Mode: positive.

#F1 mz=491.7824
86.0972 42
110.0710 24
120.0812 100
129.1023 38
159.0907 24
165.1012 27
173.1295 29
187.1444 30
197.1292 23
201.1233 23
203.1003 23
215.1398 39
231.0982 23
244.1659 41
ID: Low-mass fragments fit 86.0972 C5H12N+. Often a marker: 86.0972 (leucine or isoleucine immonium); isomers are possible. No formula scored well. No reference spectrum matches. tR 3.0 min.

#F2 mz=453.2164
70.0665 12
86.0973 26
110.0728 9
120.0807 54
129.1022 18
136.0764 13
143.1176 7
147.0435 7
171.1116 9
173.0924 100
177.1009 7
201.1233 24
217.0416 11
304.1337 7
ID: Low-mass fragments fit 86.0973 C5H12N+, 70.0665 C4H8N+. Often a marker: 86.0973 (leucine or isoleucine immonium); isomers are possible. Ranked ion formulas (unconfirmed): C24H29N4O5+ (96% of fragment height). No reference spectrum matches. tR 3.2 min.

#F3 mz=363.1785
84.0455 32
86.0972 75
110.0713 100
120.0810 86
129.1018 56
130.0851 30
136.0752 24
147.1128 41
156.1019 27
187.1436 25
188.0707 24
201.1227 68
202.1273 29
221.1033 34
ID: [M+H]+ of C16H22N6O4; a weak lead is Thyrotropin releasing hormone, NC(=O)C1CCCN1C(=O)C(Cc1cnc[nH]1)NC(=O)C1CCC(=O)N1 or something close to it. tR 3.0 min.
Chance of each structure for C16H22N6O4 [M+H]+: Thyrotropin releasing hormone, NC(=O)C1CCCN1C(=O)C(Cc1cnc[nH]1)NC(=O)C1CCC(=O)N1 51%; something else 49%
Peak formulas, by exact mass: 84.0455 = C4H6NO+; 86.0972 = C5H12N+; 110.0713 = C5H8N3+; 136.0752 = C8H10NO+; 147.1128 = C6H15N2O2+; 156.1019 = C8H14NO2+; 187.1436 = C9H19N2O2+ (loss of C7H4N4O2); 188.0707 = C11H10NO2+ (loss of C5H13N5O2); 201.1227 = C9H17N2O3+ (loss of C7H6N4O); 221.1033 = C10H13N4O2+ (loss of C6H10N2O2)

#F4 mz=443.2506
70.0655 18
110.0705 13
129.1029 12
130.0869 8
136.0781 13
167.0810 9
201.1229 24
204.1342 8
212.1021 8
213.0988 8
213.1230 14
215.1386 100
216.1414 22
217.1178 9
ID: Ion formula probably C20H35N4O7+. tR 1.7 min.
Peak formulas, by exact mass: 70.0655 = C4H8N+; 110.0705 = C5H8N3+; 130.0869 = C6H12NO2+; 167.0810 = C8H11N2O2+; 201.1229 = C9H17N2O3+; 204.1342 = C8H18N3O3+; 212.1021 = C9H14N3O3+; 213.1230 = C10H17N2O3+; 215.1386 = C10H19N2O3+; 217.1178 = C9H17N2O4+

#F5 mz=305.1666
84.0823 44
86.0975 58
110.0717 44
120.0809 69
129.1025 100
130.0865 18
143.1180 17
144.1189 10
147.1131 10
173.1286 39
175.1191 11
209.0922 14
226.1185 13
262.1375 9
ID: Low-mass fragments fit 86.0975 C5H12N+. Often a marker: 86.0975 (leucine or isoleucine immonium); isomers are possible. No formula scored well. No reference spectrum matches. tR 3.1 min.

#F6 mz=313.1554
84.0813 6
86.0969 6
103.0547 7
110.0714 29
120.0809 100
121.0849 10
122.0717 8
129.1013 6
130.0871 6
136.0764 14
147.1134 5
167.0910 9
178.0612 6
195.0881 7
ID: Likely Phe-Phe, NC(Cc1ccccc1)C(=O)NC(Cc1ccccc1)C(=O)O or a close isomer (C18H20N2O3, [M+H]+). Likely class: Carboxylic acids and derivatives. tR 3.3 min.
Chance of each structure for C18H20N2O3 [M+H]+: Phe-Phe, NC(Cc1ccccc1)C(=O)NC(Cc1ccccc1)C(=O)O 84%; something else 16%
Peak formulas, by exact mass: 84.0813 = C5H10N+; 86.0969 = C5H12N+; 103.0547 = C8H7+; 130.0871 = C6H12NO2+ (loss of C12H9NO); 136.0764 = C8H10NO+ (loss of C10H11NO2); 147.1134 = C6H15N2O2+ (loss of C12H6O)

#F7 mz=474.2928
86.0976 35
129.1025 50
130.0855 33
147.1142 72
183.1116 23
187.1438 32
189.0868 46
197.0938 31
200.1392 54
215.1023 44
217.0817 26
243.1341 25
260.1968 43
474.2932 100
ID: C21H40N5O7+; most likely C21H39N5O7 as [M+H]+. No structure assigned. This scan alone may not settle the call. tR 1.6 min.
Peak formulas, by exact mass: 86.0976 = C5H12N+; 130.0855 = C6H12NO2+; 147.1142 = C6H15N2O2+; 183.1116 = C7H13N5O+•; 187.1438 = C9H19N2O2+; 189.0868 = C7H13N2O4+; 197.0938 = C9H13N2O3+; 200.1392 = C9H18N3O2+; 215.1023 = C9H15N2O4+; 217.0817 = C8H13N2O5+; 243.1341 = C11H19N2O4+; 260.1968 = C12H26N3O3+; 474.2932 = precursor

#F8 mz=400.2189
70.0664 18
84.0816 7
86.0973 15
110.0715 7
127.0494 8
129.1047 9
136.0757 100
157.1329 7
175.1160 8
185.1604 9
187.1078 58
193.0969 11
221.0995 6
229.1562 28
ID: Low-mass fragments fit 86.0973 C5H12N+, 84.0816 C5H10N+, 70.0664 C4H8N+. Often a marker: 86.0973 (leucine or isoleucine immonium), 70.0664 (proline immonium); isomers are possible. No formula scored well. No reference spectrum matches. tR 2.1 min.

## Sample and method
Organism: Mus musculus
Instrument: impact
Run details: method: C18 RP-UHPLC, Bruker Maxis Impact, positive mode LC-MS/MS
